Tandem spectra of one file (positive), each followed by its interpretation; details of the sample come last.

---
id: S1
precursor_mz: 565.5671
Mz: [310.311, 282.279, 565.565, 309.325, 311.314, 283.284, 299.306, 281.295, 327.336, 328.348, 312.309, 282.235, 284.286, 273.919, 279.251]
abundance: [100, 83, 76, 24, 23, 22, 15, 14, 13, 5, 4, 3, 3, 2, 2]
assignment: ["C20H40NO+", "C18H36NO+", "precursor", "C20H41N2+", null, null, "C18H39N2O+", "C18H37N2+", "C20H43N2O+", null, null, null, null, null, null]
-> Likely N-[2-(hexadecanoylamino)ethyl]octadecanamide, CCCCCCCCCCCCCCCCCC(=O)NCCNC(=O)CCCCCCCCCCCCCCC or a close isomer (C36H72N2O2, [M+H]+). tR 13.0 min.
Candidates for C36H72N2O2 [M+H]+, with the chance of each: N-[2-(hexadecanoylamino)ethyl]octadecanamide, CCCCCCCCCCCCCCCCCC(=O)NCCNC(=O)CCCCCCCCCCCCCCC 0.72 | other 0.28

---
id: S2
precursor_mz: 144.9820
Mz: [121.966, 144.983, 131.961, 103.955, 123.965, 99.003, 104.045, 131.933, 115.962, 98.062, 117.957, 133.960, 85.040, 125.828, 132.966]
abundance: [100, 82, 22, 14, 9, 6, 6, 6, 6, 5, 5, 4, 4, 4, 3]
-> Reads as inorganic or metal-containing ion. tR 13.0 min.

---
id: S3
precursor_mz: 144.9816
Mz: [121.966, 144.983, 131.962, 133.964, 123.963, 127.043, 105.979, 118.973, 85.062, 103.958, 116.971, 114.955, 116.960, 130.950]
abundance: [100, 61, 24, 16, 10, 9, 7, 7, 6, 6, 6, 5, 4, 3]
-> Reads as inorganic or metal-containing ion. tR 13.0 min.

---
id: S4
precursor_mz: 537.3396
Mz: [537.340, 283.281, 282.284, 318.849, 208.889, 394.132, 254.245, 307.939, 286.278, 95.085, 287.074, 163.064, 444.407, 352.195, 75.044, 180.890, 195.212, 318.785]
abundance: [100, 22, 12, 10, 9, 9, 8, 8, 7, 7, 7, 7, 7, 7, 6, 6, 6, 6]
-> Small ions: 95.085 C7H11+, 75.044 C3H7O2+. tR 13.1 min.

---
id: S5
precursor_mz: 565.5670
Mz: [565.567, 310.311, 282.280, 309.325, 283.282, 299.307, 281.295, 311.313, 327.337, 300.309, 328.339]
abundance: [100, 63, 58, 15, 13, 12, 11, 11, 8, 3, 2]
assignment: ["precursor", "C20H40NO+", "C18H36NO+", "C20H41N2+", null, null, "C18H37N2+", null, "C20H43N2O+", null, null]
-> Likely N-[2-(hexadecanoylamino)ethyl]octadecanamide, CCCCCCCCCCCCCCCCCC(=O)NCCNC(=O)CCCCCCCCCCCCCCC or a close isomer (C36H72N2O2, [M+H]+). Class: Fatty Acyls. tR 13.1 min.
Candidates for C36H72N2O2 [M+H]+, with the chance of each: N-[2-(hexadecanoylamino)ethyl]octadecanamide, CCCCCCCCCCCCCCCCCC(=O)NCCNC(=O)CCCCCCCCCCCCCCC 0.73 | other 0.27

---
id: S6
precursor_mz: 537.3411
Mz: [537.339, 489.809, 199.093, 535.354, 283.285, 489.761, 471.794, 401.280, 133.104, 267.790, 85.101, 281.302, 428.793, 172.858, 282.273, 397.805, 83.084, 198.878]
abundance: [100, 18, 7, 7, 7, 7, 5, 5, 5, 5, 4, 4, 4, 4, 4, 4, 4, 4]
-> Small ions: 85.101 C6H13+, 83.084 C6H11+. tR 13.1 min.

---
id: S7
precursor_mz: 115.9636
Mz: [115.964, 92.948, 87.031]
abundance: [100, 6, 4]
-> Reads as inorganic or metal-containing ion. This scan alone may not settle the call. tR 13.1 min.

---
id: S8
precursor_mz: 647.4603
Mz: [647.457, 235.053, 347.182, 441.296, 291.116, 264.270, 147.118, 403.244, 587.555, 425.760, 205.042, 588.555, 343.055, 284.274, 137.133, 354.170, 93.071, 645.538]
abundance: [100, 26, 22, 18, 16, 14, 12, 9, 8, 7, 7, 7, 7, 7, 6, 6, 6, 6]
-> Small ions: 137.133 C10H17+, 93.071 C7H9+. tR 13.2 min.

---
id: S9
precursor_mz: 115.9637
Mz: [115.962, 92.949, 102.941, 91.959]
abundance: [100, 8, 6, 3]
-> Reads as inorganic or metal-containing ion. This scan alone may not settle the call. tR 13.2 min.

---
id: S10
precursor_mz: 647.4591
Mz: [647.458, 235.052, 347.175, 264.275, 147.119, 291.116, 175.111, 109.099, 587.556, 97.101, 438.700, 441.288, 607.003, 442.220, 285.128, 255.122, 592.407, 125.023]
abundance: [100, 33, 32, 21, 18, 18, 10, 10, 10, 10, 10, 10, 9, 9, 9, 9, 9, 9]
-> Ion formula probably C42H64O3P+. The call may need more than this one scan. tR 13.2 min.

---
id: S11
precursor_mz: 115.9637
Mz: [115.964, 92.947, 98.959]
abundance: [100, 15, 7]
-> Reads as inorganic or metal-containing ion. This scan alone may not settle the call. tR 13.2 min.

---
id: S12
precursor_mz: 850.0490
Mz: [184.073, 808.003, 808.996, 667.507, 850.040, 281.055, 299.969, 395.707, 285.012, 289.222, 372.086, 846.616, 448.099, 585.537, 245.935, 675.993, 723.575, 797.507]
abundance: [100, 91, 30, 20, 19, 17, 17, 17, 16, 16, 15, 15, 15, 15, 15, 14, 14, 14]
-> Neutral losses: C3H6 to 808.003. tR 13.2 min.

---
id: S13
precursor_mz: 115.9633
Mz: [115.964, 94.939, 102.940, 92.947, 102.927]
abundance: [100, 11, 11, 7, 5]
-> Reads as inorganic or metal-containing ion. This scan alone may not settle the call. tR 13.3 min.

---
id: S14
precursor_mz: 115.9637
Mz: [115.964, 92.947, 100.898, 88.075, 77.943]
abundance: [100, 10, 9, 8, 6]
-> Reads as inorganic or metal-containing ion. This scan alone may not settle the call. tR 13.3 min.

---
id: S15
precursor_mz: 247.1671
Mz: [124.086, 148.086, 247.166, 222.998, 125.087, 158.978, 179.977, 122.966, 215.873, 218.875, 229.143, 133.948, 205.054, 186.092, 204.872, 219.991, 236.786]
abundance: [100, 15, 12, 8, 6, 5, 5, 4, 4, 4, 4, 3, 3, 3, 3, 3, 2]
assignment: ["C6H10N3+", "C8H10N3+", "precursor", null, null, null, null, null, null, null, null, null, null, null, null, null, null]
-> Ion formula probably C12H19N6+. This scan alone may not settle the call. tR 13.5 min.

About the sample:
Acquired on: maXis 4G
Run details: run type: blank
Project: Nobel twin study blood plasma
Accession: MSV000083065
